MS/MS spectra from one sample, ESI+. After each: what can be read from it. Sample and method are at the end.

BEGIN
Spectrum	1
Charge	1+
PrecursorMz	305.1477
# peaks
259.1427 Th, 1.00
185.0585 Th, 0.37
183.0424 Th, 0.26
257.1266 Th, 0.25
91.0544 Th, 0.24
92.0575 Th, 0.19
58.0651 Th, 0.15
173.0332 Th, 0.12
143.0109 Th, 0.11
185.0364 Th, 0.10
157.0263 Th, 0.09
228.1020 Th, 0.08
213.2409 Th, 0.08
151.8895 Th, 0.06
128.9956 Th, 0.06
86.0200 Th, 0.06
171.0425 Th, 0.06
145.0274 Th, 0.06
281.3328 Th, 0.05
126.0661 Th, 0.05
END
Neutral losses: CH2O2 to 259.1427. Small ions: 126.0661 C5H8N3O+, 91.0544 C7H7+, 58.0651 C3H8N+. Elutes at 489 s. Collision energy 50.

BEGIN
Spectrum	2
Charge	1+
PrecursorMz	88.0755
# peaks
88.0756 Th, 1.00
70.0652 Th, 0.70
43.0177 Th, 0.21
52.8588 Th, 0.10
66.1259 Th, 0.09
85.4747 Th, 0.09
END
C4H10NO+; most likely C4H9NO as [M+H]+. No structure assigned. (p = 0.88). Elutes at 489 s. Collision energy 50.
Fragment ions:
- 43.0177 = C2H3O+
- 70.0652 = C4H8N+
- 88.0756 = precursor
Structure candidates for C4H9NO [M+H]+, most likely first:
- Dimethylacetamide, CC(=O)N(C)C, p=0.24
- 3-aminobutan-2-one, CC(=O)C(C)N, p=0.07
- pyrrolidin-3-ol, OC1CCNC1, p=0.04
- 2-(1-Aziridinyl)ethanol, OCCN1CC1, p=0.03
- not listed, p=0.62

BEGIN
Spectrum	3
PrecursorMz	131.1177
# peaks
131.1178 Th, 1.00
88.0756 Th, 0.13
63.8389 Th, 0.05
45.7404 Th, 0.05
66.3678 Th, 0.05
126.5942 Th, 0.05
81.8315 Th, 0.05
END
Composition C6H15N2O+; not identified further. A better scan would help confirm this. Elutes at 490 s. Collision energy 50.

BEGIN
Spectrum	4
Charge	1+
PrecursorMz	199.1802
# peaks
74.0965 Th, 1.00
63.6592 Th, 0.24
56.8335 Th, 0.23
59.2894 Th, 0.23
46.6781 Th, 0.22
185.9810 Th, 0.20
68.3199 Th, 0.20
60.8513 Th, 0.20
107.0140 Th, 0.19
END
C11H23N2O+; most likely C11H22N2O as [M+H]+. No structure assigned. Much of the strong signal is not assigned to this ion. Elutes at 490 s. Collision energy 50.

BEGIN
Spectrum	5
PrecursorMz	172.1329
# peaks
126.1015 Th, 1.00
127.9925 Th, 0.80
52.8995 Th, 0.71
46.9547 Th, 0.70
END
Best ion formula, uncertain: C9H18NO2+. Much of the strong signal is not assigned to this ion. The spectrum may be mixed. Elutes at 490 s. Collision energy 50.

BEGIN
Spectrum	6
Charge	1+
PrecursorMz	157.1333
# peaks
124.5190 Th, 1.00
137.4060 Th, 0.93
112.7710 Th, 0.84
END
Composition C8H17N2O+; not identified further. A better scan would help confirm this. Much of the strong signal is not assigned to this ion. Elutes at 490 s. Collision energy 50.

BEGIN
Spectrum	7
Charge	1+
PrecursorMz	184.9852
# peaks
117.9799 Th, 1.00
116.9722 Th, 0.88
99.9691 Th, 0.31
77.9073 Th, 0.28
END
Likely inorganic or metal-containing ion. (p = 0.65). Elutes at 490 s. Collision energy 50.

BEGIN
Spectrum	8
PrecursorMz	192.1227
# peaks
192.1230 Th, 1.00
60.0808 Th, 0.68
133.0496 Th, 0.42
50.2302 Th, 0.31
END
C8H18NO4+; most likely C8H17NO4 as [M+H]+. No structure assigned. (p = 0.71). Elutes at 490 s. Collision energy 50.
Fragment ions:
- 60.0808 = C3H10N+
- 133.0496 = C5H9O4+
- 192.1230 = precursor

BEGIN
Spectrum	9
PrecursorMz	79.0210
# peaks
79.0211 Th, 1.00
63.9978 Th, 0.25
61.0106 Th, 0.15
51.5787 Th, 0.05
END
[M+H]+ of C2H6OS: Dimethyl sulfoxide, C[S+](C)[O-]. (p = 0.90). Elutes at 490 s. Collision energy 50.
Fragment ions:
- 61.0106 = C2H5S+
- 79.0211 = precursor
Structure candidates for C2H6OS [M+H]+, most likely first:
- Dimethyl sulfoxide, C[S+](C)[O-], p=0.90
- not listed, p=0.10

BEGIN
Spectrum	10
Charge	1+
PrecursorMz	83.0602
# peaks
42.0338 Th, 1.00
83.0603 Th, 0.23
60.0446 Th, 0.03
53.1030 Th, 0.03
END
Composition C4H7N2+; not identified further. A better scan would help confirm this. (p = 0.98). Elutes at 490 s. Collision energy 50.
Fragment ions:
- 42.0338 = C2H4N+
- 83.0603 = precursor

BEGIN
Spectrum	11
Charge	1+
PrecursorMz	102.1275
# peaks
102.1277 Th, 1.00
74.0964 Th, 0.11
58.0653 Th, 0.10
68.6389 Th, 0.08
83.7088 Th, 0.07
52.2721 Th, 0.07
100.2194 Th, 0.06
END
C6H16N+; most likely C6H15N as [M+H]+. No structure assigned. Elutes at 491 s. Collision energy 50.

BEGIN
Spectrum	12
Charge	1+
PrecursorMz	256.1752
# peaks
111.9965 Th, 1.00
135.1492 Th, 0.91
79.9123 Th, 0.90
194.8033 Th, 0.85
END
Composition C10H26NO6+; not identified further. Another ion of the same compound would help confirm this. Much of the strong signal is not assigned to this ion. Elutes at 491 s. Collision energy 50.

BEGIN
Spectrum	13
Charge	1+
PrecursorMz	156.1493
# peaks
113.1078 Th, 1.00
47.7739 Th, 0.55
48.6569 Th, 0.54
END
Composition C8H18N3+; not identified further. A better scan would help confirm this. Elutes at 491 s. Collision energy 50.

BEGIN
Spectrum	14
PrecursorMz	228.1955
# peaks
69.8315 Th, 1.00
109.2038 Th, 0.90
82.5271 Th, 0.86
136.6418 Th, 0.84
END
Composition C13H26NO2+; not identified further. A better scan would help confirm this. Much of the strong signal is not assigned to this ion. The spectrum may be mixed. Elutes at 492 s. Collision energy 50.

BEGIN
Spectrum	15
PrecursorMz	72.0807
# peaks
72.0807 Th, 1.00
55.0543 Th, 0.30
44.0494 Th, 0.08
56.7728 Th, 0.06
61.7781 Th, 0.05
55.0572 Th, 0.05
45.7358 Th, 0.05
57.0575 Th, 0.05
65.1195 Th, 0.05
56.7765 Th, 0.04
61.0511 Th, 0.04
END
C4H10N+; most likely C4H9N as [M+H]+. No structure assigned. (p = 0.86). Elutes at 492 s. Collision energy 50.
Fragment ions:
- 44.0494 = C2H6N+
- 55.0543 = C4H7+
- 72.0807 = precursor
Structure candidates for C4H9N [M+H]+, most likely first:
- Pyrrolidine, C1CCNC1, p=0.17
- not listed, p=0.83

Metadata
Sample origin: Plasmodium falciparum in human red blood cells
Instrument: Thermo Orbitrap Exploris 240
Time: 12 h
Dose: 41 µM
Material: red blood cells
Health: infected
Strain: PfD7-GFP
This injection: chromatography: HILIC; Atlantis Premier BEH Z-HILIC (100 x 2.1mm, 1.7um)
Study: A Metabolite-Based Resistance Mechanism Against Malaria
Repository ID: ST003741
